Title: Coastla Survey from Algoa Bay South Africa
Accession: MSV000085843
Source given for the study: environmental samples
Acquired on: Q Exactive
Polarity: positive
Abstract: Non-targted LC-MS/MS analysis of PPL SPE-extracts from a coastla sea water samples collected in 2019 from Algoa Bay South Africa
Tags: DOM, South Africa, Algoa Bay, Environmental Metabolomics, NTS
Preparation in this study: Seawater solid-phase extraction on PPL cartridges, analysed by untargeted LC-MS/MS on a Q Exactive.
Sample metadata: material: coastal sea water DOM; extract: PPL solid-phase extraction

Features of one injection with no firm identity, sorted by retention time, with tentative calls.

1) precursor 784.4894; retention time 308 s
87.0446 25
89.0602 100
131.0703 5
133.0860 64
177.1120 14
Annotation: [M+NH4]+ of C34H70O18, probably HO-PEG17-OH, OCCOCCOCCOCCOCCOCCOCCOCCOCCOCCOCCOCCOCCOCCOCCOCCOCCO. Class: Organooxygen compounds. Estimated probability 0.87.
Chance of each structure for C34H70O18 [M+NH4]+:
HO-PEG17-OH, OCCOCCOCCOCCOCCOCCOCCOCCOCCOCCOCCOCCOCCOCCOCCOCCOCCO (87%)
other (13%)
Assigned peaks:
87.0446: C4H7O2+
89.0602: C4H9O2+ (*CCOCCO)
131.0703: C6H11O3+
133.0860: C6H13O3+ (*CCOCCOCCO)
177.1120: C8H17O4+ (*CCOCCOCCOCCO)

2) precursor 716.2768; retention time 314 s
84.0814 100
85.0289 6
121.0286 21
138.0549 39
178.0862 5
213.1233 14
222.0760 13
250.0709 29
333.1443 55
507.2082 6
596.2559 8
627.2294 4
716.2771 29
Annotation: By mass alone: 138.0549 C7H8NO2+, 85.0289 C4H5O2+, 84.0814 C5H10N+. No confident formula. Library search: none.

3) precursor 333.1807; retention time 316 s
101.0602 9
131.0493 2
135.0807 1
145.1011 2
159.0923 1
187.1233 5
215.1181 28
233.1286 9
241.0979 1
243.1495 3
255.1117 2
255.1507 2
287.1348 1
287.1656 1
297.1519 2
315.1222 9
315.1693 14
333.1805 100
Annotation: C18H25N2O4+; most likely C18H24N2O4 as [M+H]+. No structure assigned. Estimated probability 0.81.
Assigned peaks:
101.0602: C5H9O2+
131.0493: C9H7O+
135.0807: C9H11O+
145.1011: C11H13+
159.0923: C10H11N2+
187.1233: C12H15N2+
215.1181: C13H15N2O+
233.1286: C13H17N2O2+
243.1495: C15H19N2O+ (C3H6O3 lost)
255.1507: C16H19N2O+ (C2H6O3 lost)
333.1805: C18H25N2O4+ precursor

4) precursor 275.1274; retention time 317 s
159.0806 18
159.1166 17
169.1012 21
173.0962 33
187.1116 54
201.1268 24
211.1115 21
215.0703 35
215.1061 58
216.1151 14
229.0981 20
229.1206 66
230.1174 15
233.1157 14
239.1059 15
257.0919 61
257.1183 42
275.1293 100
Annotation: Composition C16H19O4+; not identified further. Estimated probability 1.00.
Assigned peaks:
159.0806: C11H11O+
159.1166: C12H15+
169.1012: C13H13+
173.0962: C12H13O+
187.1116: C13H15O+ (C3H4O3 lost)
211.1115: C15H15O+ (CH2O2 + H2O lost)
215.0703: C13H11O3+ (C3H8O lost)
216.1151: C14H16O2+•
257.1183: C16H17O3+ (H2O lost)
275.1293: C16H19O4+ precursor

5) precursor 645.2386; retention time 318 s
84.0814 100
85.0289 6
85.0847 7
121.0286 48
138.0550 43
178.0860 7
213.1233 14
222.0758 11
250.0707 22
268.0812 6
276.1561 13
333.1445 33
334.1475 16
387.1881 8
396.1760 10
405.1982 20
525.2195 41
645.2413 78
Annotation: By mass alone: 138.0550 C7H8NO2+, 85.0289 C4H5O2+, 84.0814 C5H10N+. No confident formula. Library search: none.

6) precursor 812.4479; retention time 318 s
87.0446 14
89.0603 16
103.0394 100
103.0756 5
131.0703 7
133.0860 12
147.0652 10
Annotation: By mass alone: 133.0860 C6H13O3+, 131.0703 C6H11O3+, 103.0394 C4H7O3+, 89.0603 C4H9O2+, 87.0446 C4H7O2+. No confident formula. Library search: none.

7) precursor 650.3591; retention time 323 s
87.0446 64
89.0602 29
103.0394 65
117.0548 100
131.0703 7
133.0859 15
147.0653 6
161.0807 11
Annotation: [M+NH4]+ of C27H52O16, probably COC(=O)COCCOCCOCCOCCOCCOCCOCCOCCOCCOCCOCCOCC(=O)O. Class: Carboxylic acids and derivatives. Estimated probability 0.70.
Chance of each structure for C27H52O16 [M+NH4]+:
COC(=O)COCCOCCOCCOCCOCCOCCOCCOCCOCCOCCOCCOCC(=O)O (70%)
other (30%)
Assigned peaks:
87.0446: C4H7O2+
89.0602: C4H9O2+
103.0394: C4H7O3+
117.0548: C5H9O3+ (*CCOCC(=O)OC)
131.0703: C6H11O3+
133.0859: C6H13O3+
147.0653: C6H11O4+
161.0807: C7H13O4+ (*CCOCCOCC(=O)OC)

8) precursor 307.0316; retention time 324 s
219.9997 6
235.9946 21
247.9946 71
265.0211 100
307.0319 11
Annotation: Ion formula probably C12H11N4O2S2+. Estimated probability 0.54.
Assigned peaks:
219.9997: C9H6N3S2+ (C3H5NO2 lost)
235.9946: C9H6N3OS2+ (C3H5NO lost)
247.9946: C10H6N3OS2+ (C2H5NO lost)
265.0211: C10H9N4OS2+ (C2H2O lost)
307.0319: C12H11N4O2S2+ precursor

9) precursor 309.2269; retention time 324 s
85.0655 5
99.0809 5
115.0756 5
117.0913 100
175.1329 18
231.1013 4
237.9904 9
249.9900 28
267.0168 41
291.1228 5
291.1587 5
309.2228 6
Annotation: [M+H]+ of C15H32O6; a weak lead is PPG (5), CC(O)COC(C)COC(C)COC(C)COC(C)CO or something close to it. Estimated probability 0.66.
Chance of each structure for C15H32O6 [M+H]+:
PPG (5), CC(O)COC(C)COC(C)COC(C)COC(C)CO (24%)
CC(O)COCC(C)OC(C)COCC(C)OC(C)CO (3%)
other (73%)
Assigned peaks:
85.0655: C5H9O+
99.0809: C6H11O+
115.0756: C6H11O2+
117.0913: C6H13O2+
175.1329: C9H19O3+

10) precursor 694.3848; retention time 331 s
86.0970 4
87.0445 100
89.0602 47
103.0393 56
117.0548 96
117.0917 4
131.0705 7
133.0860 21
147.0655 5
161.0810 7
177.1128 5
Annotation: Tentatively COC(=O)COCCOCCOCCOCCOCCOCCOCCOCCOCCOCCOCCOCCOCC(=O)O (C29H56O17, [M+NH4]+). Class: Carboxylic acids and derivatives. Estimated probability 0.61.
Chance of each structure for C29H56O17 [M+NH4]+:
COC(=O)COCCOCCOCCOCCOCCOCCOCCOCCOCCOCCOCCOCCOCC(=O)O (61%)
other (39%)
Assigned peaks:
87.0445: C4H7O2+
89.0602: C4H9O2+
103.0393: C4H7O3+
117.0548: C5H9O3+
117.0917: C6H13O2+
131.0705: C6H11O3+
133.0860: C6H13O3+
147.0655: C6H11O4+
161.0810: C7H13O4+
177.1128: C8H17O4+

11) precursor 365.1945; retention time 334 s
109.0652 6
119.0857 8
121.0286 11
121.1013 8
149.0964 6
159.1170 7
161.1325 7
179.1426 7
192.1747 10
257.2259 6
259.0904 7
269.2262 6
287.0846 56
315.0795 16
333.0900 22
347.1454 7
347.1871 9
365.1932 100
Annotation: By mass alone: 161.1325 C12H17+, 159.1170 C12H15+, 149.0964 C10H13O+, 121.1013 C9H13+, 119.0857 C9H11+, 109.0652 C7H9O+. No confident formula. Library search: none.

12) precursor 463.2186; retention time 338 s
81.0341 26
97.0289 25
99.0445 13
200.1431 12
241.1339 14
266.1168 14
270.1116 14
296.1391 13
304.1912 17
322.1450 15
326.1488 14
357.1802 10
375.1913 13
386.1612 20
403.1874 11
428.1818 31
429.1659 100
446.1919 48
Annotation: Losses from the precursor: H2O + NH3 to 428.1818. Ranked ion formulas (unconfirmed): C22H31N4O7+, score 0.72. Assuming C22H31N4O7+: fragments: 446.1919 C22H28N3O7+, 428.1818 C22H26N3O6+, 403.1874 C21H27N2O6+, 386.1612 C21H24NO6+, 375.1913 C20H27N2O5+, 322.1450 C20H20NO3+, 304.1912 C18H26NO3+, 296.1391 C17H18N3O2+, 241.1339 C15H17N2O+, 200.1431 C14H18N+, 99.0445 C5H7O2+, 97.0289 C5H5O2+, 81.0341 C5H5O+. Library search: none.

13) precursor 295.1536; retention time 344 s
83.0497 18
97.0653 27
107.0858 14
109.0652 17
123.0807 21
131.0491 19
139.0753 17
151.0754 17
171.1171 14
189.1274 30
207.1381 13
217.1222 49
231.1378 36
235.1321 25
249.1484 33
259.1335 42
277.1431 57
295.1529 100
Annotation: Losses from the precursor: H2O to 277.1431, 2 H2O to 259.1335, CH2O2 to 249.1484, CH2O2 + H2O to 231.1378. By mass alone: 171.1171 C13H15+, 123.0807 C8H11O+, 109.0652 C7H9O+, 107.0858 C8H11+, 97.0653 C6H9O+, 83.0497 C5H7O+. No confident formula. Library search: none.

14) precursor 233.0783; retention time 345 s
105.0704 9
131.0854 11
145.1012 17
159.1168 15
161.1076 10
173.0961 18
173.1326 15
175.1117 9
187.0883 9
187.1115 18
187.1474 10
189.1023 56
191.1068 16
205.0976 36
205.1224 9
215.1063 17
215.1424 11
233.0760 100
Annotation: By mass alone: 131.0854 C10H11+, 105.0704 C8H9+. No confident formula. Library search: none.

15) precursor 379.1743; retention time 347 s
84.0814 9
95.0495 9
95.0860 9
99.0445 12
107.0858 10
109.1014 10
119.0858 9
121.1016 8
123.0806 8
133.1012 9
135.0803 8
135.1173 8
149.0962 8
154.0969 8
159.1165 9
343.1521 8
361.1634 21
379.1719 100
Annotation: By mass alone: 149.0962 C10H13O+, 135.1173 C10H15+, 135.0803 C9H11O+, 133.1012 C10H13+, 123.0806 C8H11O+, 121.1016 C9H13+, 119.0858 C9H11+, 109.1014 C8H13+, 107.0858 C8H11+, 99.0445 C5H7O2+, 95.0860 C7H11+, 95.0495 C6H7O+, 84.0814 C5H10N+. No confident formula. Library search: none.

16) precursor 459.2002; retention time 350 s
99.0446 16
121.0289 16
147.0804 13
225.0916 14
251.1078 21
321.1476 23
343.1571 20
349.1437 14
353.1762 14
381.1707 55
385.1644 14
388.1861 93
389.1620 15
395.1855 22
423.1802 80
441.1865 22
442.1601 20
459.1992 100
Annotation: Losses from the precursor: 2 H2O to 423.1802, CH2O2 + H2O to 395.1855. By mass alone: 99.0446 C5H7O2+. No confident formula. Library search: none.

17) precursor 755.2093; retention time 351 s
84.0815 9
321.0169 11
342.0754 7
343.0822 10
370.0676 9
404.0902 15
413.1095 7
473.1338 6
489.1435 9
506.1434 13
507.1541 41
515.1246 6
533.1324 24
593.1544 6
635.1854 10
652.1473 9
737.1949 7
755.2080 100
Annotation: By mass alone: 84.0815 C5H10N+. No confident formula. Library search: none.

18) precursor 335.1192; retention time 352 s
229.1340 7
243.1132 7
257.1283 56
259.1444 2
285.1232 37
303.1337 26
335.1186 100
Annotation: Likely metal adduct ion. Estimated probability 0.51.

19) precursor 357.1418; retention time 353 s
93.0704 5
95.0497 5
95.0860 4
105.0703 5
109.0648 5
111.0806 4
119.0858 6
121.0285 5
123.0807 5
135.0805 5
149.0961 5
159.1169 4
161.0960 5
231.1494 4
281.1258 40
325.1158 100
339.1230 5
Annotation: Ion formula probably C17H22N2NaO5+. This ion alone may not settle the call. Estimated probability 0.70.
Assigned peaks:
93.0704: C7H9+
95.0497: C6H7O+
95.0860: C7H11+
105.0703: C8H9+
109.0648: C7H9O+
111.0806: C7H11O+
119.0858: C9H11+
121.0285: C7H5O2+
123.0807: C8H11O+
135.0805: C9H11O+
149.0961: C10H13O+
159.1169: C12H15+
161.0960: C11H13O+
231.1494: C14H19N2O+
281.1258: C15H18N2NaO2+ (C2H4O3 lost)
325.1158: C16H18N2NaO4+ (CH4O lost)

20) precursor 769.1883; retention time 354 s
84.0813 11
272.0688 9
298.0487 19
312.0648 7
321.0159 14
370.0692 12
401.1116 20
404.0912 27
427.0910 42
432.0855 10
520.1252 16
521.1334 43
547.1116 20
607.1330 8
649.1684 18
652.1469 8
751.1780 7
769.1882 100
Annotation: By mass alone: 84.0813 C5H10N+. No confident formula. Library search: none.

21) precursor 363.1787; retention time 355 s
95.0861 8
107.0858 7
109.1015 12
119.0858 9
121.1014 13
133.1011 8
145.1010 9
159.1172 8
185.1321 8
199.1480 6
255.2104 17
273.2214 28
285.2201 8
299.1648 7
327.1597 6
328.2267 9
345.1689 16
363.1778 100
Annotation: Losses from the precursor: H2O to 345.1689, 2 H2O to 327.1597, CH2O2 + H2O to 299.1648. By mass alone: 159.1172 C12H15+, 145.1010 C11H13+, 133.1011 C10H13+, 121.1014 C9H13+, 119.0858 C9H11+, 109.1015 C8H13+, 107.0858 C8H11+, 95.0861 C7H11+. No confident formula. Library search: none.

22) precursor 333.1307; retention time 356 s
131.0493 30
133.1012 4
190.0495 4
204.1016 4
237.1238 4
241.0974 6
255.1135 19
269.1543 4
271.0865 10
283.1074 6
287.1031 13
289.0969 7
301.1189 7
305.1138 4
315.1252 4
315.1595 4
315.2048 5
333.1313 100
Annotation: Ion formula probably C16H22NaO6+.

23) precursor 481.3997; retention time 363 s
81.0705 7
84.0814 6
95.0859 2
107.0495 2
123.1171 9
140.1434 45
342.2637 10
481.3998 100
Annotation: [M+H]+ of C28H52N2O4, probably Bis(2,2,6,6-tetramethyl-4-piperidyl)sebacate, CC1(C)CC(OC(=O)CCCCCCCCC(=O)OC2CC(C)(C)NC(C)(C)C2)CC(C)(C)N1. Class: Fatty Acyls. Estimated probability 0.79.
Chance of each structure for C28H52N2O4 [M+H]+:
Bis(2,2,6,6-tetramethyl-4-piperidyl)sebacate, CC1(C)CC(OC(=O)CCCCCCCCC(=O)OC2CC(C)(C)NC(C)(C)C2)CC(C)(C)N1 (79%)
other (21%)
Assigned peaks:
81.0705: C6H9+
84.0814: C5H10N+ tetrahydropyridinium (piperidine type)
95.0859: C7H11+
107.0495: C7H7O+
123.1171: C9H15+
140.1434: C9H18N+ (*C1CC(C)(C)NC(C)(C)C1)
342.2637: C19H36NO4+ (*OC(=O)CCCCCCCCC(=O)OC1CC(C)(C)NC(C)(C)C1)
481.3998: C28H53N2O4+ precursor

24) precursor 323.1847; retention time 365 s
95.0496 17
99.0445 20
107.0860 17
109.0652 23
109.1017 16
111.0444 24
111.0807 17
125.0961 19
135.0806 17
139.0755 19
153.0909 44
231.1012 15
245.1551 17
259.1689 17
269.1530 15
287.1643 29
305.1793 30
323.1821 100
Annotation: Losses from the precursor: 2 H2O to 287.1643, 3 H2O to 269.1530, CH2O2 + H2O to 259.1689. By mass alone: 135.0806 C9H11O+, 125.0961 C8H13O+, 111.0807 C7H11O+, 111.0444 C6H7O2+, 109.1017 C8H13+, 109.0652 C7H9O+, 107.0860 C8H11+, 99.0445 C5H7O2+, 95.0496 C6H7O+. No confident formula. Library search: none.

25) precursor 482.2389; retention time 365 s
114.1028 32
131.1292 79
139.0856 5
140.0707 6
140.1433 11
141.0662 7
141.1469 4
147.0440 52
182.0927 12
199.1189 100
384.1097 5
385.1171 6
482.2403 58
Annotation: Ion formula probably C25H32N5O5+. Estimated probability 0.51.
Assigned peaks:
114.1028: C5H12N3+
131.1292: C5H15N4+
140.0707: C7H10NO2+
140.1433: C9H18N+
141.0662: C6H9N2O2+
147.0440: C9H7O2+
182.0927: C8H12N3O2+
199.1189: C8H15N4O2+
482.2403: C25H32N5O5+ precursor
